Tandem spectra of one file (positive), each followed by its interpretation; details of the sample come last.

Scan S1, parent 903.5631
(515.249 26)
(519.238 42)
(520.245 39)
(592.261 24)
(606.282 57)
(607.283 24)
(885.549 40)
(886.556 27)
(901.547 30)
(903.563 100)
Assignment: Ion C55H75N4O7+, likely [M+H]+ of C55H74N4O7; structure open. A better scan would help confirm this. (p = 0.77). RT = 10.5 min

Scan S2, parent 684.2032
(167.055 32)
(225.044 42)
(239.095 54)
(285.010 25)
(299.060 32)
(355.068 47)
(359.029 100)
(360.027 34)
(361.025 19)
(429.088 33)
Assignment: Reads as siloxane background ion. (p = 0.95). RT = 10.7 min

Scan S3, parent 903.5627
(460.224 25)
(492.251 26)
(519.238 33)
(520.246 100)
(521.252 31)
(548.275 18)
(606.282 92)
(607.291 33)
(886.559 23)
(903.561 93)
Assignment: Ion C55H75N4O7+, likely [M+H]+ of C55H74N4O7; structure open. A better scan would help confirm this. (p = 0.74). RT = 10.7 min

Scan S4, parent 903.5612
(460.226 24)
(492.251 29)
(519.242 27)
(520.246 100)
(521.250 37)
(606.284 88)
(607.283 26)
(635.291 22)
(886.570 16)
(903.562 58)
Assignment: Ion C55H75N4O7+, likely [M+H]+ of C55H74N4O7; structure open. A better scan would help confirm this. (p = 0.77). RT = 10.7 min

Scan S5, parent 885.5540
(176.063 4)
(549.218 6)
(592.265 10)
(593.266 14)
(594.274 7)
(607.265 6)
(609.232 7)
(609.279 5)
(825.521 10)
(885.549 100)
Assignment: Ion C55H73N4O6+, likely [M+H]+ of C55H72N4O6; structure open. Likely class: Tetrapyrroles and derivatives. A better scan would help confirm this. (p = 0.74). RT = 10.8 min.
Chance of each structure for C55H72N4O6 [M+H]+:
Pheophytin-b, C=Cc1c(C)c2cc3nc(c4c5[nH]c(cc6nc(cc1[nH]2)C(C=O)=C6CC)c(C)c5C(=O)C4C(=O)OC)C(CCC(=O)OCC=C(C)CCCC(C)CCCC(C)CCCC(C)C)C3C: 0.16
C=CC1=C(C)c2cc3[nH]c(c4c5nc(cc6[nH]c(cc1n2)c(C=O)c6CC)C(C)=C5C(=O)C4C(=O)OC)C(CCC(=O)OCC=C(C)CCCC(C)CCCC(C)CCCC(C)C)C3C: 0.08
CCC1=C(C)c2cc3[nH]c(cc4nc(c5c6[nH]c(cc1n2)c(C)c6C(O)=C5C(=O)OC)C(CCC(=O)OCC=C(C)CCCC(C)CCCC(C)CCCC(C)C)=C4C)c(C)c3C(C)=O: 0.03
CCC1=C(C)c2cc3[nH]c(cc4nc(c5c6[nH]c(cc1n2)c(C)c6C(=O)C=5C(=O)OC)C(CCC(=O)OCC=C(C)CCCC(C)CCCC(C)CCCC(C)C)=C4C)c(C)c3=C(C)O: 0.03
C=CC1=C(CO)c2cc3[nH]c(cc4nc(c5c6[nH]c(cc1n2)c(C)c6C(O)=C5C(=O)OC)C(CCC(=O)OCC=C(C)CCCC(C)CCCC(C)CCCC(C)C)C4C)c(C)c3C=C: 0.03
not listed: 0.67

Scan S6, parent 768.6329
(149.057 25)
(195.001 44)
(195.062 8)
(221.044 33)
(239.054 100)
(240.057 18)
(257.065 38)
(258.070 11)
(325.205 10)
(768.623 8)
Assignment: Unassigned. RT = 10.9 min

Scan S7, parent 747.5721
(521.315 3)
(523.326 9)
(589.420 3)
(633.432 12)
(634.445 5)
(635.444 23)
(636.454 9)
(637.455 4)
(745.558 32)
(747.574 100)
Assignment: Ranked ion formulas (unconfirmed): C40H79N2O10+ (66% of fragment height). RT = 11.0 min

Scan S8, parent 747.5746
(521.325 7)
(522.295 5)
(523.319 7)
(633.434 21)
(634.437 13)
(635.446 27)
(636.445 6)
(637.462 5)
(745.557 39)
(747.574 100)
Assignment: Unknown. RT = 11.0 min

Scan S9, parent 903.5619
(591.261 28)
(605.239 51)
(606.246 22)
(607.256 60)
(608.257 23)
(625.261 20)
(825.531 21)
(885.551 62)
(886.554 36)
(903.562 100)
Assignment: Fragment formulas: 885.551 C55H73N4O6+, 607.256 C35H35N4O6+, 605.239 C35H33N4O6+, 591.261 C35H35N4O5+. Ion C55H75N4O7+, likely [M+H]+ of C55H74N4O7; structure open. Likely class: Tetrapyrroles and derivatives. (p = 0.80). RT = 11.1 min.
Chance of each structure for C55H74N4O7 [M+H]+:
C=Cc1c(C)c2cc3nc(c4c5nc(cc6[nH]c(cc1[nH]2)c(C)c6CC)C(C)=C5C(=O)OC4(O)C(=O)OC)C(CCC(=O)OCC=C(C)CCCC(C)CCCC(C)CCCC(C)C)C3C: 0.18
C=Cc1c(C)c2cc3nc(c4c5[nH]c(cc6nc(cc1[nH]2)C(CO)=C6CC)c(C)c5C(=O)C4(O)C(=O)OC)C(CCC(=O)OCC=C(C)CCCC(C)CCCC(C)CCCC(C)C)C3C (in silico): 0.03
not listed: 0.79

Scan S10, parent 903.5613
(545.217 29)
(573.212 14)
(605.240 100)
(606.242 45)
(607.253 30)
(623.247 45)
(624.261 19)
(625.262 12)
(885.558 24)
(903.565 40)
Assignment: Assigned ions: 623.247 C35H35N4O7+, 605.240 C35H33N4O6+. Best ion formula, uncertain: C55H75N4O7+. (p = 0.51). RT = 11.1 min.
Chance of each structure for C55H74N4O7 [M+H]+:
C=Cc1c(C)c2cc3nc(c4c5[nH]c(cc6nc(cc1[nH]2)C(C=O)=C6CC)c(C)c5C(=O)C4(O)C(=O)OC)C(CCC(=O)OCCC(C)CCCC(C)CCCC(C)CCCC(C)C)C3C (in silico): 0.10
not listed: 0.90

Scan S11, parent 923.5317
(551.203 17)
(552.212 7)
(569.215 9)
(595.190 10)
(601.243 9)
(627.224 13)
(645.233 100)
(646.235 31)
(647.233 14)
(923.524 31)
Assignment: Best ion formula, uncertain: C55H72N4NaO7+. A better scan would help confirm this. RT = 11.1 min

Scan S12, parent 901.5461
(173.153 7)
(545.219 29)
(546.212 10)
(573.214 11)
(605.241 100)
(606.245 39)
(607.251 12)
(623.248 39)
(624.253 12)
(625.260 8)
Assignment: Peaks explained: 623.248 C35H35N4O7+, 605.241 C35H33N4O6+, 573.214 C34H29N4O5+, 545.219 C33H29N4O4+. Ion C55H73N4O7+, likely [M+H]+ of C55H72N4O7; structure open. Likely class: Tetrapyrroles and derivatives. (p = 0.80). RT = 11.1 min.
Chance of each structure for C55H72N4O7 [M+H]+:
C=Cc1c(C)c2cc3nc(c4c5[nH]c(cc6nc(cc1[nH]2)C(C=O)=C6CC)c(C)c5C(=O)C4(O)C(=O)OC)C(CCC(=O)OCC=C(C)CCCC(C)CCCC(C)CCCC(C)C)C3C: 0.34
not listed: 0.66

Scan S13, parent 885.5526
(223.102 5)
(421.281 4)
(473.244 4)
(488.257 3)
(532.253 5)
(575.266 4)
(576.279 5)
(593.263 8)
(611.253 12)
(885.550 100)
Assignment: Best ion formula, uncertain: C55H73N4O6+. A better scan would help confirm this. (p = 0.79). RT = 11.1 min.
Chance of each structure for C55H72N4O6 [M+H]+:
CC=C1c2cc3[nH]c4c(c3C)C(=O)C(C(=O)OC)=c4c3nc(cc4[nH]c(cc(n2)C1C)c(=C(C)O)c4C)C(C)C3CCC(=O)OCC=C(C)CCCC(C)CCCC(C)CCC=C(C)C: 0.14
CC=C1c2cc3[nH]c4c(c5nc(cc6[nH]c(cc(n2)C1C)c(C(C)=O)c6C)C(C)C5CCC(=O)OCC=C(C)CCCC(C)CCCC(C)CCC=C(C)C)C(C(=O)OC)=C(O)c4c3C: 0.12
CCC1c2cc3[nH]c4c(c3C)C(=O)C(C(=O)OC)=c4c3nc(cc4[nH]c(cc(n2)C1C)c(=C(C)O)c4C)C(C)C3CCC(=O)OCC=C(C)CCCC(C)CCC=C(C)CCC=C(C)C: 0.11
CCC1c2cc3[nH]c4c(c5nc(cc6[nH]c(cc(n2)C1C)c(C(C)=O)c6C)C(C)C5CCC(=O)OCC=C(C)CCCC(C)CCC=C(C)CCC=C(C)C)C(C(=O)OC)=C(O)c4c3C: 0.04
not listed: 0.59

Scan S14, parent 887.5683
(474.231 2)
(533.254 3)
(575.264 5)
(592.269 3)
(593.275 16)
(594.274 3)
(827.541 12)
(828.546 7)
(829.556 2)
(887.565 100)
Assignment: Best ion formula, uncertain: C55H75N4O6+. A better scan would help confirm this. (p = 0.78). RT = 11.2 min.
Chance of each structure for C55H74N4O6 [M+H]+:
Bacteriochlorophyll B, CC=C1c2cc3[nH]c4c(c3C)C(=O)C(C(=O)OC)c4c3nc(cc4[nH]c(cc(n2)C1C)c(C(C)=O)c4C)C(C)C3CCC(=O)OCC=C(C)CCCC(C)CCCC(C)CCCC(C)C: 0.06
C=Cc1c(C)c2cc3nc(c4c5[nH]c(cc6nc(cc1[nH]2)C(=CO)C6CC)c(C)c5C(=O)C4C(=O)OC)C(CCC(=O)OCC=C(C)CCCC(C)CCCC(C)CCCC(C)C)C3C: 0.05
C=Cc1c(=CO)c2cc3nc(c4c5nc(cc6[nH]c(cc1[nH]2)c(C)c6CC)=C(C)C5=C(O)C4C(=O)OC)C(CCC(=O)OCC=C(C)CCCC(C)CCCC(C)CCCC(C)C)C3C: 0.04
C=Cc1c(C)c2cc3nc(c4c5[nH]c(cc6nc(cc1[nH]2)C(CO)=C6CC)c(C)c5C(O)=C4C(=O)OC)C(CCC(=O)OCC=C(C)CCCC(C)CCCC(C)CCCC(C)C)C3C: 0.04
not listed: 0.81

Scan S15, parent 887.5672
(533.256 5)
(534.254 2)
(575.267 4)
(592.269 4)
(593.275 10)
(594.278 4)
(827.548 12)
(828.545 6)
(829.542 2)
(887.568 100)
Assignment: Best ion formula, uncertain: C55H75N4O6+. Likely class: Tetrapyrroles and derivatives. A better scan would help confirm this. (p = 0.86). RT = 11.2 min.
Chance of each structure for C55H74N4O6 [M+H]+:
Bacteriochlorophyll B, CC=C1c2cc3[nH]c4c(c3C)C(=O)C(C(=O)OC)c4c3nc(cc4[nH]c(cc(n2)C1C)c(C(C)=O)c4C)C(C)C3CCC(=O)OCC=C(C)CCCC(C)CCCC(C)CCCC(C)C: 0.12
C=Cc1c(C)c2cc3nc(c4c5[nH]c(cc6nc(cc1[nH]2)C(=O)C6(C)CC)c(C)c5C(=O)C4C(=O)OC)C(CCC(=O)OCC=C(C)CCCC(C)CCCC(C)CCCC(C)C)C3C: 0.04
not listed: 0.84

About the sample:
Species: Atta texana
MS platform: maXis
This injection: material: fungus garden; extract: dichloromethane-methanol (2:1); method: C18 reversed phase LC, maXis Q-TOF, ESI positive; setting: fungus garden layer D
Project: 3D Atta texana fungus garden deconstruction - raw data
